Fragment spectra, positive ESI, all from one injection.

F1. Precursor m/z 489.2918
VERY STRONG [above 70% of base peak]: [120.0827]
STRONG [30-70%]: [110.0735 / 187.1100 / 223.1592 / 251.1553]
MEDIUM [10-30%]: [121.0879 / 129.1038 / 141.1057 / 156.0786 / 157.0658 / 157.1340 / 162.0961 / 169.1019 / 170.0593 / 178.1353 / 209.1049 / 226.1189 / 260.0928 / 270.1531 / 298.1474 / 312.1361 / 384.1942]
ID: Low-mass fragments fit 169.1019 C13H13+, 157.1340 C8H17N2O+. No formula scored well. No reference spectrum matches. tR 4.0 min.

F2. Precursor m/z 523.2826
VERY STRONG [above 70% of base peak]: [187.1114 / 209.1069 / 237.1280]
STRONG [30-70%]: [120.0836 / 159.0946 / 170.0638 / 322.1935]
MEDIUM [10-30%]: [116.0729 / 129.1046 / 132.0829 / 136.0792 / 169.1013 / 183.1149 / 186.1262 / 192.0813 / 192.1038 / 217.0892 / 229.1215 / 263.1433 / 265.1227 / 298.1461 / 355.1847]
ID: Low-mass fragments fit 169.1013 C13H13+. Formula candidates: C27H43N2O6S+ (92% of fragment height). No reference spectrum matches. tR 3.9 min.

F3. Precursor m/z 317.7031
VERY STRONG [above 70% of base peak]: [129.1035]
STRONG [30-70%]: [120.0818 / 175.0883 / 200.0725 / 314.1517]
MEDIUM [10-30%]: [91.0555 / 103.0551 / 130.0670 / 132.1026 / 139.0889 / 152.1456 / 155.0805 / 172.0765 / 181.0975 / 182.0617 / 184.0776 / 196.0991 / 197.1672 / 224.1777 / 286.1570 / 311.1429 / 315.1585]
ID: Low-mass fragments fit 103.0551 C8H7+. No formula scored well. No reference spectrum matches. tR 4.3 min.

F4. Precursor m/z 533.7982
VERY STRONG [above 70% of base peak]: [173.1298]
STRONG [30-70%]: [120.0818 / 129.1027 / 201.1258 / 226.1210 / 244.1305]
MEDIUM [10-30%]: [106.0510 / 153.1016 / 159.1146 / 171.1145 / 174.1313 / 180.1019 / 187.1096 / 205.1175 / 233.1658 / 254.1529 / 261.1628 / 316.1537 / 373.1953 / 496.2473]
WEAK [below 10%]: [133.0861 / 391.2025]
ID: Low-mass fragments fit 129.1027 C6H13N2O+, 120.0818 C8H10N+. No formula scored well. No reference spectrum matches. tR 4.6 min.

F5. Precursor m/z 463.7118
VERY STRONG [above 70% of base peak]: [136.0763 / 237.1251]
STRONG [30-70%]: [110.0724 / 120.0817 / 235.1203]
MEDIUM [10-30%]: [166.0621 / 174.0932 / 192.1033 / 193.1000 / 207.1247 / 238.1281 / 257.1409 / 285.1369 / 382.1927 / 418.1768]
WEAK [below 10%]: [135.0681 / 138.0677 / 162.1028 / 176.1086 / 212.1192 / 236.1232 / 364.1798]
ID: Low-mass fragments fit 136.0763 C8H10NO+, 120.0817 C8H10N+. No formula scored well. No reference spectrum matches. tR 4.3 min.

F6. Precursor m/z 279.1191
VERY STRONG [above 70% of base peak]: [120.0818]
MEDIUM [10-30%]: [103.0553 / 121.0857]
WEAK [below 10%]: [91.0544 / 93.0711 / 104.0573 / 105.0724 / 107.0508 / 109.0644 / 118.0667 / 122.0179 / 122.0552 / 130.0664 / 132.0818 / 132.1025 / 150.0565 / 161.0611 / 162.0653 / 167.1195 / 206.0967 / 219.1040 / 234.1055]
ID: Formula candidates: C10H19N2O7+ (64% of fragment height). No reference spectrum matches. tR 4.5 min.

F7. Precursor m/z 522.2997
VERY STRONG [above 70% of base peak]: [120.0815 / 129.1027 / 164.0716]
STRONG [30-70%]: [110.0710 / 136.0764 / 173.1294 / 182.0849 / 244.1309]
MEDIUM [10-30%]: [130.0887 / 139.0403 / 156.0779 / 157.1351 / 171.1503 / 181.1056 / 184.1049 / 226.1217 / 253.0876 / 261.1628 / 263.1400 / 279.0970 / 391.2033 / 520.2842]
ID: Low-mass fragments fit 136.0764 C8H10NO+, 129.1027 C6H13N2O+, 120.0815 C8H10N+. No formula scored well. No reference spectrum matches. tR 4.2 min.

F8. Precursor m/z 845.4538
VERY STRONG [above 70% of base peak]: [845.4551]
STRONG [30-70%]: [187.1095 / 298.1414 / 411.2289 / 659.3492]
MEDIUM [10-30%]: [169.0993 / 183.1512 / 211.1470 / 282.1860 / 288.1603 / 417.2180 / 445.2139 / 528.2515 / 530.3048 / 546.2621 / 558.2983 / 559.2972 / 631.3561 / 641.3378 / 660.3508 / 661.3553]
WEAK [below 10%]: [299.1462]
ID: No formula scored well. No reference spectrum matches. tR 4.1 min.

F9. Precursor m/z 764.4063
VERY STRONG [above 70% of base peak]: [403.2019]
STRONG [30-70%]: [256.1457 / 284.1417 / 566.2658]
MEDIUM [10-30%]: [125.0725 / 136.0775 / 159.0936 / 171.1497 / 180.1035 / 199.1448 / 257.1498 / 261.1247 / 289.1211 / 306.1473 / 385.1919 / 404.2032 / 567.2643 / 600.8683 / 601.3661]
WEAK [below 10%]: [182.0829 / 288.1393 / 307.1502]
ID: Low-mass fragments fit 171.1497 C9H19N2O+. No formula scored well. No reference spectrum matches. tR 4.6 min.

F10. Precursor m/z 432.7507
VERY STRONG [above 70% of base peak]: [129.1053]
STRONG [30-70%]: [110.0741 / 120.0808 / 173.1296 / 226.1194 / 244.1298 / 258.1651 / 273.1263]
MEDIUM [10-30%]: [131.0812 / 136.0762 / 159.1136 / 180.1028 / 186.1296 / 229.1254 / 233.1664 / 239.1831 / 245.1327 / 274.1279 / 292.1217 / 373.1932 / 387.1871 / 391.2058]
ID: Low-mass fragments fit 136.0762 C8H10NO+, 120.0808 C8H10N+. No formula scored well. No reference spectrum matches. tR 4.2 min.

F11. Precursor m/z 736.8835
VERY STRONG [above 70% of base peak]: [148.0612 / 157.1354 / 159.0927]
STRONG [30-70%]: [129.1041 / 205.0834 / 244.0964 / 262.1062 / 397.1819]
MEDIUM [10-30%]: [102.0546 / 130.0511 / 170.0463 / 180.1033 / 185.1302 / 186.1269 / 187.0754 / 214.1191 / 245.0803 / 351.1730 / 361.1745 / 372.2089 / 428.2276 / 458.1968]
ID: Low-mass fragments fit 102.0546 C4H8NO2+. No formula scored well. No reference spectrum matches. tR 4.3 min.

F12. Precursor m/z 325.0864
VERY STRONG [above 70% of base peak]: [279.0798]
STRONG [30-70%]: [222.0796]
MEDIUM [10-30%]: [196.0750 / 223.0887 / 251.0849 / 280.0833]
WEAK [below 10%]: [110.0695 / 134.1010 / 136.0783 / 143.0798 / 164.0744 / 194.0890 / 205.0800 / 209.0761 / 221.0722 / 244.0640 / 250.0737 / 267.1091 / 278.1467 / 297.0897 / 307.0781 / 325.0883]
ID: Mass differences fit CH2O2 to 279.0798, C2H2O3 to 251.0849. Formula candidates: C14H17N2O5S+ (79% of fragment height). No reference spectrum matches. tR 4.2 min.

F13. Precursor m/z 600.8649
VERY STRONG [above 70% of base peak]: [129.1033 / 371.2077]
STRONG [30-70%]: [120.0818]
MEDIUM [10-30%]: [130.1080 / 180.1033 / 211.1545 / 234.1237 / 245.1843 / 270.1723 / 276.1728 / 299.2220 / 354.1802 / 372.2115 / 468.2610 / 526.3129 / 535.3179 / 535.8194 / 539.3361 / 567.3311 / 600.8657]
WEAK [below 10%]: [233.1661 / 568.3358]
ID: Low-mass fragments fit 129.1033 C6H13N2O+. No formula scored well. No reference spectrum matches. tR 4.6 min.

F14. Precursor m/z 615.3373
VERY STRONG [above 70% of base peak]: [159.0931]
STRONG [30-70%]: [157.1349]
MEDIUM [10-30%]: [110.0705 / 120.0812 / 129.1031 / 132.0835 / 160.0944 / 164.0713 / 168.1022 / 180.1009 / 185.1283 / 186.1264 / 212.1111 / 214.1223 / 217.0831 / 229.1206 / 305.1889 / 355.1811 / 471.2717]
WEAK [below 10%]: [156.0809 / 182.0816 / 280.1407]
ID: Low-mass fragments fit 156.0809 C11H10N+, 129.1031 C6H13N2O+, 120.0812 C8H10N+. No formula scored well. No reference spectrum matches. tR 4.5 min.

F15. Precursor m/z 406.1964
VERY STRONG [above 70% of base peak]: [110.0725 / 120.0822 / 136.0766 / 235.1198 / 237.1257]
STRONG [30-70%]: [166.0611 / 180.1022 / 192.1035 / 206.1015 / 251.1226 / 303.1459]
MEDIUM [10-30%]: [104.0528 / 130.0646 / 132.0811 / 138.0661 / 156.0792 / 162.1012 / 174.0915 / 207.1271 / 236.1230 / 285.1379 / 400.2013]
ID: Low-mass fragments fit 136.0766 C8H10NO+, 132.0811 C9H10N+, 130.0646 C9H8N+. No formula scored well. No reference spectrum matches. tR 4.5 min.

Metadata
Organisms in the study include: Homo sapiens, Rattus norvegicus
Acquired on: maXis
Preparation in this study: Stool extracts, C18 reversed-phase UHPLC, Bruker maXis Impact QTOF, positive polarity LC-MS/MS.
This injection: method: C18 RP-UHPLC, positive mode, Bruker maXis Impact; material: stool
Dataset: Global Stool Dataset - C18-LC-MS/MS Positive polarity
